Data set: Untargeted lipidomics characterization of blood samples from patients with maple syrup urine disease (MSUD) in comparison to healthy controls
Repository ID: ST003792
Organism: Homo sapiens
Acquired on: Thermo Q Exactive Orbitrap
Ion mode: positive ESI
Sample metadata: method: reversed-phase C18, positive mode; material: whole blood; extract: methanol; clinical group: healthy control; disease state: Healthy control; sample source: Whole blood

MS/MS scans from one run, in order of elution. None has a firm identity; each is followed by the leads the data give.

{"id": "F1", "precursor": 538.4828, "energy": 30, "charge_state": "1+", "rt_s": 150, "ms2": [[85.029, 999, "C4H5O2+"], [538.483, 431, "precursor"], [246.747, 216], [267.245, 187], [55.907, 169]]}
Annotation: Likely the lipid CAR 26:1 (C33H64NO4, [M]+).

{"id": "F2", "precursor": 383.3305, "energy": 30, "charge_state": "1+", "rt_s": 150, "ms2": [[383.331, 999, "precursor"], [81.071, 114, "C6H9+"], [135.117, 46, "C10H15+"], [220.144, 44], [319.849, 40], [99.967, 37], [75.885, 36]]}
Annotation: Tentative composition C27H43O+.
Ranked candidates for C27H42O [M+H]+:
- CC(C)CCCC(C)C1CCC2C3C(C=O)=C4C=CCCC4(C)C3CCC12C 17%
- CC(C)CCCC(C)C1CCC2C3CC=C4C(=O)C=CCC4(C)C3CCC12C 10%
- CC(C)CCCC(C)C1CCC2C3CCC4=CC(=O)C=CC4(C)C3CCC12C 6%
- something else 67%

{"id": "F3", "precursor": 826.5926, "energy": 30, "charge_state": "1+", "rt_s": 151, "ms2": [[184.073, 999], [86.097, 74, "C5H12N+"], [605.294, 52], [642.554, 50], [613.188, 47], [350.166, 47], [210.775, 46], [468.457, 43], [221.891, 41], [444.153, 39], [76.979, 34]]}
Annotation: Tentative composition C44H86NNaO9P+. Likely class: Glycerophospholipids. Another ion of the same compound would help confirm this.
